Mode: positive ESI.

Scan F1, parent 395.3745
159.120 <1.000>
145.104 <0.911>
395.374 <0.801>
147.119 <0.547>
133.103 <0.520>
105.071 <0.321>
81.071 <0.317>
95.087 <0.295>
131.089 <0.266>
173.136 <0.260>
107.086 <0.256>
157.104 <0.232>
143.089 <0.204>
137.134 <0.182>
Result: Low-mass fragments fit 137.134 C10H17+, 107.086 C8H11+, 81.071 C6H9+. No formula scored well. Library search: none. It comes off at 474 s.

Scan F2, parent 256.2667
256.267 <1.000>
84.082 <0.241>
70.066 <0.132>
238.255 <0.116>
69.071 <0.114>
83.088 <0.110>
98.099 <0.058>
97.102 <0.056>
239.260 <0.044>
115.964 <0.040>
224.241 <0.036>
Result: Precursor loses H2O to 238.255, CH4O to 224.241. Formula candidates: C16H34NO+ (67% of fragment height). The first would be C16H33NO as [M+H]+. If C16H34NO+: assigned ions: 238.255 C16H32N+, 97.102 C7H13+, 84.082 C5H10N+, 70.066 C4H8N+, 69.071 C5H9+. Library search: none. It comes off at 525 s.

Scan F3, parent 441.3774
441.377 <1.000>
287.239 <0.117> (C20H31O+ (loss of C10H18O))
149.097 <0.075> (C10H13O+)
135.120 <0.047>
233.195 <0.047>
189.166 <0.045>
95.085 <0.041> (C7H11+)
133.103 <0.037> (C10H13+)
235.172 <0.035>
123.117 <0.034> (C9H15+)
177.166 <0.032>
109.102 <0.032> (C8H13+)
147.118 <0.031> (C11H15+)
161.135 <0.030>
Result: [M+H]+ of C30H48O2, probably 11-oxo-alpha-amyrin, CC1CCC2(C)CCC3(C)C(=CC(=O)C4C5(C)CCC(O)C(C)(C)C5CCC43C)C2C1C. Class: Prenol lipids. Estimated probability 0.71. It comes off at 536 s.
Chance of each structure for C30H48O2 [M+H]+: 71% 11-oxo-alpha-amyrin, CC1CCC2(C)CCC3(C)C(=CC(=O)C4C5(C)CCC(O)C(C)(C)C5CCC43C)C2C1C; 16% 11-oxo-beta-amyrin, CC1(C)CCC2(C)CCC3(C)C(=CC(=O)C4C5(C)CCC(O)C(C)(C)C5CCC43C)C2C1; 13% other

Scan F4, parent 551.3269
551.326 <1.000> (C33H44FN2O4+ precursor)
477.253 <0.102> (C29H34FN2O3+ (loss of C4H10O))
449.257 <0.073>
451.272 <0.065>
495.265 <0.054> (C29H36FN2O4+ (loss of C4H8))
549.312 <0.040>
450.260 <0.033>
478.254 <0.027>
421.192 <0.016> (C25H26FN2O3+ (loss of C8H18O))
496.271 <0.012>
493.247 <0.011> (C29H34FN2O4+ (loss of C4H10))
452.276 <0.010>
89.061 <0.010>
395.205 <0.007> (C25H28FO3+ (loss of C8H16N2O))
Result: Ion C33H44FN2O4+, likely [M+H]+ of C33H43FN2O4; structure open. A better scan would help confirm this. Estimated probability 0.71. It comes off at 506 s.
Chance of each structure for C33H43FN2O4 [M+H]+: 27% Cc1nc2c(cc(C3CCC(C)(C)CC3)n2C)c(-c2cc(F)c3c(c2C)CCCO3)c1C(OC(C)(C)C)C(=O)O; 73% other

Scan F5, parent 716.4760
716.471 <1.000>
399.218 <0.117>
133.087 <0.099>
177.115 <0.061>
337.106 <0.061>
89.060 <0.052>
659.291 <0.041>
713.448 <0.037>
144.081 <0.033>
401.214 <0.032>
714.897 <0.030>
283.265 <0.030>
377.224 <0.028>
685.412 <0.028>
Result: Low-mass fragments fit 89.060 C4H9O2+. Formula candidates: C41H66NO9+ (78% of fragment height). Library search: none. It comes off at 501 s.

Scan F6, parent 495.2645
495.266 <1.000> (C30H40O4P+ precursor)
441.217 <0.749> (C26H34O4P+ (loss of C4H6))
439.200 <0.319> (C26H32O4P+ (loss of C4H8))
385.156 <0.307> (C22H26O4P+ (loss of C8H14))
493.336 <0.260>
442.218 <0.232>
365.197 <0.169>
251.036 <0.152>
440.210 <0.133>
383.136 <0.121> (C22H24O4P+ (loss of C8H16))
89.061 <0.115>
133.091 <0.105>
163.078 <0.099>
386.156 <0.099>
Result: Best ion formula, uncertain: C30H40O4P+. A better scan would help confirm this. Estimated probability 0.75. It comes off at 485 s.
Chance of each structure for C30H39O4P [M+H]+: 25% tris(4-tert-butylphenyl) phosphate, CC(C)(C)c1ccc(OP(=O)(Oc2ccc(C(C)(C)C)cc2)Oc2ccc(C(C)(C)C)cc2)cc1; 9% tris[4-(2-methylpropyl)phenyl] phosphate, CC(C)Cc1ccc(OP(=O)(Oc2ccc(CC(C)C)cc2)Oc2ccc(CC(C)C)cc2)cc1; 4% Tris(tert-butylphenyl) phosphate, CC(C)(C)c1ccccc1OP(=O)(Oc1ccccc1C(C)(C)C)Oc1ccccc1C(C)(C)C; 62% other

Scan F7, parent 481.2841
481.285 <1.000> (C32H37N2O2+ precursor)
425.222 <0.105> (C28H29N2O2+ (loss of C4H8))
105.038 <0.050>
197.012 <0.045>
Result: Best ion formula, uncertain: C32H37N2O2+. A better scan would help confirm this. Estimated probability 0.71. It comes off at 495 s.
Chance of each structure for C32H36N2O2 [M+H]+: 6% 4-[4-(4-butoxyanilino)phenyl]-N-(4-butoxyphenyl)aniline, CCCCOc1ccc(Nc2ccc(-c3ccc(Nc4ccc(OCCCC)cc4)cc3)cc2)cc1; 5% CCCCn1c2cc3c(=O)c4c(C)cc(C)cc4n(CCCC)c3cc2c(=O)c2c(C)cc(C)cc21; 3% 2,5,9-tributyl-12H-quinolino[2,3-b]acridine-7,14-dione, CCCCc1ccc2[nH]c3cc4c(=O)c5cc(CCCC)ccc5n(CCCC)c4cc3c(=O)c2c1; 86% other

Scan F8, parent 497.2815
497.283 <1.000> (C28H43NaO4P+ precursor)
441.218 <0.448> (C24H35NaO4P+ (loss of C4H8))
495.263 <0.141>
365.201 <0.138>
385.155 <0.134> (C20H27NaO4P+ (loss of C8H16))
442.221 <0.087>
386.163 <0.059>
494.578 <0.049>
133.088 <0.047>
89.061 <0.042>
439.199 <0.042> (C24H33NaO4P+ (loss of C4H10))
441.143 <0.037>
443.219 <0.036>
329.094 <0.031>
Result: [M+Na]+ of C28H43O4P; best candidate, uncertain: bis(2,4-ditert-butylphenyl) hydrogen phosphate, CC(C)(C)c1ccc(OP(=O)(O)Oc2ccc(C(C)(C)C)cc2C(C)(C)C)c(C(C)(C)C)c1. Class: Organic phosphoric acids and derivatives. This ion alone may not settle the call. Estimated probability 0.54. It comes off at 486 s.

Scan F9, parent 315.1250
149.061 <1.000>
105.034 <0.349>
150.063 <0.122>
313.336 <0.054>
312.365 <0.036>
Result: Best ion formula, uncertain: C18H19O5+. A better scan would help confirm this. Much of the strong signal is not assigned to this ion. It comes off at 547 s.

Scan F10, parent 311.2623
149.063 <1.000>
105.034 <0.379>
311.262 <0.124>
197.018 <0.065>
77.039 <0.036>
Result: Best ion formula, uncertain: C19H35O3+. This ion alone may not settle the call. Much of the strong signal is not assigned to this ion. It comes off at 462 s.

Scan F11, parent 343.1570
105.035 <1.000> (C7H5O+)
163.077 <0.718>
164.079 <0.101>
106.039 <0.053>
Result: [M+H]+ of C20H22O5; a weak lead is Di(propylene glycol) dibenzoate, CC(COCC(C)OC(=O)c1ccccc1)OC(=O)c1ccccc1 or something close to it. Class: Benzene and substituted derivatives. A better scan would help confirm this. Estimated probability 0.61. It comes off at 531 s.
Chance of each structure for C20H22O5 [M+H]+: 44% Di(propylene glycol) dibenzoate, CC(COCC(C)OC(=O)c1ccccc1)OC(=O)c1ccccc1; 20% 3-(3-benzoyloxypropoxy)propyl benzoate, O=C(OCCCOCCCOC(=O)c1ccccc1)c1ccccc1; 13% 2-(2-benzoyloxypropoxy)propyl benzoate, CC(COC(=O)c1ccccc1)OCC(C)OC(=O)c1ccccc1; 8% 3-(2-benzoyloxypropoxy)propyl benzoate, CC(COCCCOC(=O)c1ccccc1)OC(=O)c1ccccc1; 15% other

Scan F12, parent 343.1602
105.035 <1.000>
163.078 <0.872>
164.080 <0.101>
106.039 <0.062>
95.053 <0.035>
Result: Formula candidates: C18H23N4OS+ (93% of fragment height). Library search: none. It comes off at 483 s.

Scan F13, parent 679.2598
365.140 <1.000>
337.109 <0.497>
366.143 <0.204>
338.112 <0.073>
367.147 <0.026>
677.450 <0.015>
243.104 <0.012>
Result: Formula candidates: C33H43O15+ (96% of fragment height). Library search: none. It comes off at 519 s.

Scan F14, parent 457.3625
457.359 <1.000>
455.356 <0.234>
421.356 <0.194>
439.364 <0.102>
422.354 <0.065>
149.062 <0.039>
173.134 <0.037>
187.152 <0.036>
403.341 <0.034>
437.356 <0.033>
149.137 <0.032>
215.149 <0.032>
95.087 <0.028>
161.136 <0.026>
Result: Precursor loses HF to 437.356. Low-mass fragments fit 149.137 C5H17N4O+. No formula scored well. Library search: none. It comes off at 484 s.

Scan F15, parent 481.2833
481.283 <1.000> (C32H37N2O2+ precursor)
425.221 <0.109> (C28H29N2O2+ (loss of C4H8))
426.220 <0.044>
Result: Best ion formula, uncertain: C32H37N2O2+. A better scan would help confirm this. Estimated probability 0.71. It comes off at 496 s.
Chance of each structure for C32H36N2O2 [M+H]+: 6% 4-[4-(4-butoxyanilino)phenyl]-N-(4-butoxyphenyl)aniline, CCCCOc1ccc(Nc2ccc(-c3ccc(Nc4ccc(OCCCC)cc4)cc3)cc2)cc1; 5% CCCCn1c2cc3c(=O)c4c(C)cc(C)cc4n(CCCC)c3cc2c(=O)c2c(C)cc(C)cc21; 3% 2,5,9-tributyl-12H-quinolino[2,3-b]acridine-7,14-dione, CCCCc1ccc2[nH]c3cc4c(=O)c5cc(CCCC)ccc5n(CCCC)c4cc3c(=O)c2c1; 86% other

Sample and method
Organism or sample type: Homo sapiens
Acquired on: maXis
Preparation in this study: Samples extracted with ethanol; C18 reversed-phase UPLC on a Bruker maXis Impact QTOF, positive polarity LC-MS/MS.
Sample: method: C18 RP-UPLC maXis Impact positive mode; clinical group: healthy late preterm infant; material: oral cavity swab
